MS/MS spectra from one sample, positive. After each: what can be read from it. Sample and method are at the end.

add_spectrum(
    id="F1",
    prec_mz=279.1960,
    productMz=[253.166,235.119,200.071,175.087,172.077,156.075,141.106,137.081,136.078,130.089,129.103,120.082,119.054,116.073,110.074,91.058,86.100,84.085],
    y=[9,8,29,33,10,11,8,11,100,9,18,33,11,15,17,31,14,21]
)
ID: Low-mass fragments fit 129.103 C6H13N2O+. It comes off at 38 s.

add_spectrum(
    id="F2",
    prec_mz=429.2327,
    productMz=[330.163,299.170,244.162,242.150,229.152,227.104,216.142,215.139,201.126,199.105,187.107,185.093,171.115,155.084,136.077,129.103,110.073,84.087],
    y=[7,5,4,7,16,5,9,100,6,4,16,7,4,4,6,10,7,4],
    ion=["","","","C11H20N3O3+ (loss of C8H13NO4)","","","","C10H19N2O3+","","C4H15N4O5+","C8H15N2O3+","","","","","C6H13N2O+","",""]
)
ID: C19H33N4O7+; most likely C19H32N4O7 as [M+H]+. No structure assigned. (p = 0.90). It comes off at 39 s.
Structure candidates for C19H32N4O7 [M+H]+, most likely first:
  CC(C)C(N)C(=O)NC(CC(=O)O)C(=O)N1CCCC1C(=O)NC(C(=O)O)C(C)C (in silico) (6%)
  CC(C)C(NC(=O)C1CCCN1C(=O)C(NC(=O)C(N)CC(=O)O)C(C)C)C(=O)O (in silico) (6%)
  other (88%)

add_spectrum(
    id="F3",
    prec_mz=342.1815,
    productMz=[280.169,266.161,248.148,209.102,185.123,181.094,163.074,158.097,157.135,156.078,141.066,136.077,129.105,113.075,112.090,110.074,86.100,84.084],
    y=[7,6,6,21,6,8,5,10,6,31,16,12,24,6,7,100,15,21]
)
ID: Low-mass fragments fit 158.097 C11H12N+. It comes off at 157 s.

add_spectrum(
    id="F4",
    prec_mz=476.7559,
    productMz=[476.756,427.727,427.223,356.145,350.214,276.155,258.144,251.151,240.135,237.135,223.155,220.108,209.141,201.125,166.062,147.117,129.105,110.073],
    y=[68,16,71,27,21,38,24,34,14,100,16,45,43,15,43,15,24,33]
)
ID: Low-mass fragments fit 147.117 C11H15+. It comes off at 167 s.

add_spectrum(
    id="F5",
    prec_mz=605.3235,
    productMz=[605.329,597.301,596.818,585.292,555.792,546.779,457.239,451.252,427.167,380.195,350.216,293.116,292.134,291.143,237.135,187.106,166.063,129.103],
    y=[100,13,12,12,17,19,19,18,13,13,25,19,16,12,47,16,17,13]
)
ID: Low-mass fragments fit 129.103 C6H13N2O+. It comes off at 168 s.

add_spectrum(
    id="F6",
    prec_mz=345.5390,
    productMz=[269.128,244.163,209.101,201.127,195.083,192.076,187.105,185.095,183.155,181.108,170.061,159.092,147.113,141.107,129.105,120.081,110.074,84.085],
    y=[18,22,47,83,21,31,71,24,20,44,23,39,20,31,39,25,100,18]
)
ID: Low-mass fragments fit 120.081 C8H10N+. Commonly read as 120.081 (phenylalanine immonium), though other structures fit. It comes off at 174 s.

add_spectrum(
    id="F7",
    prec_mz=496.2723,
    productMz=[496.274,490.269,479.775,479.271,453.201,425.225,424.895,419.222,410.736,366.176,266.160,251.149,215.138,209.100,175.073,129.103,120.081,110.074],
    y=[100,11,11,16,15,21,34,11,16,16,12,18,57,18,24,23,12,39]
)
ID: Low-mass fragments fit 120.081 C8H10N+. Commonly read as 120.081 (phenylalanine immonium), though other structures fit. It comes off at 177 s.

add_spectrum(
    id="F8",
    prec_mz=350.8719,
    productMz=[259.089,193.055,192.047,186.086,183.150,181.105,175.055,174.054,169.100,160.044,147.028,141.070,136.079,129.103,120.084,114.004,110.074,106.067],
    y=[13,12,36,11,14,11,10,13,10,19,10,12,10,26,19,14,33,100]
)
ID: Low-mass fragments fit 141.070 C11H9+. It comes off at 179 s.

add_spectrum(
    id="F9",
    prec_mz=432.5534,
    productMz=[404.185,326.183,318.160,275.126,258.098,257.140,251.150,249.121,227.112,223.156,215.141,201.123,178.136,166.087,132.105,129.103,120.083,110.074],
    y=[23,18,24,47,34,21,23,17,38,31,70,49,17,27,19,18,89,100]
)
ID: Low-mass fragments fit 129.103 C6H13N2O+. It comes off at 193 s.

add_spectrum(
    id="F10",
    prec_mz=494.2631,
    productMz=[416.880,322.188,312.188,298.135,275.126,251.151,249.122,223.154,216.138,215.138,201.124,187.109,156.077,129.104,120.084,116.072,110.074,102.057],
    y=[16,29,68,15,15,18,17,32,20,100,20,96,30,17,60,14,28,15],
    ion=["","C17H26N2O4+•","C24H24+•","C22H18O+•","C14H17N3O3+•","C14H21NO3+•","","C10H23O5+","C14H18NO+","C10H19N2O3+","C9H17N2O3+","","C6H10N3O2+","","","","",""]
)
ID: Best ion formula, uncertain: C28H36N3O5+. (p = 0.55). It comes off at 197 s.

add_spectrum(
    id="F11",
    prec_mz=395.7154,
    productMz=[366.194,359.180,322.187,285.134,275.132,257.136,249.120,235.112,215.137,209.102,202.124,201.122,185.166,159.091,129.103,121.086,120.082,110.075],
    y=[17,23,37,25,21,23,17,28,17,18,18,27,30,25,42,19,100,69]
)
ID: Low-mass fragments fit 159.091 C10H11N2+, 129.103 C6H13N2O+. Commonly read as 159.091 (tryptophan immonium), though other structures fit. It comes off at 204 s.

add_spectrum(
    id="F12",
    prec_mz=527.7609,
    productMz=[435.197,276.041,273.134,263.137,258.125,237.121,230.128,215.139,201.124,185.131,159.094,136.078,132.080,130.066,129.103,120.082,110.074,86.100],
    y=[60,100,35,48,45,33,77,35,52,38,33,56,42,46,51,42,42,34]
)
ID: Low-mass fragments fit 132.080 C9H10N+, 120.082 C8H10N+. Commonly read as 120.082 (phenylalanine immonium), though other structures fit. It comes off at 216 s.

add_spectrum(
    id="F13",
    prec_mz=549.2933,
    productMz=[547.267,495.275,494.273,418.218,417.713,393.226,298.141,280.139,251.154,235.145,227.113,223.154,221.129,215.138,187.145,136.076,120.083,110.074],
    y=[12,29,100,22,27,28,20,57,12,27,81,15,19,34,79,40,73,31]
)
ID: Low-mass fragments fit 136.076 C8H10NO+. Commonly read as 136.076 (tyrosine immonium), though other structures fit. It comes off at 222 s.

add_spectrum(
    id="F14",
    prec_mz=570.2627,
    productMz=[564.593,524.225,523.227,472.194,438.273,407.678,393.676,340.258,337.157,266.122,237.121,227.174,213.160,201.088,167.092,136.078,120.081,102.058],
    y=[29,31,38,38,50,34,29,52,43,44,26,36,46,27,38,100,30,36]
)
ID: Precursor loses C2H6O to 524.225. Low-mass fragments fit 120.081 C8H10N+. Commonly read as 120.081 (phenylalanine immonium), though other structures fit. It comes off at 240 s.

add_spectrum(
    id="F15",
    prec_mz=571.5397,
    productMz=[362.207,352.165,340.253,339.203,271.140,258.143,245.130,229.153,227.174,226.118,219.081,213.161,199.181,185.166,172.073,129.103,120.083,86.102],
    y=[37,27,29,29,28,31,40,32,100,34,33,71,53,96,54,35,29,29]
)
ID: Low-mass fragments fit 129.103 C6H13N2O+. It comes off at 250 s.

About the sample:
Organism or sample type: Homo sapiens
Mass spectrometer: maXis
This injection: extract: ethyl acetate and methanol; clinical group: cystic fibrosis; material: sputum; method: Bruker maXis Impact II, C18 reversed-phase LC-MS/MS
Data set: Longitudinal CF Sputum Samples
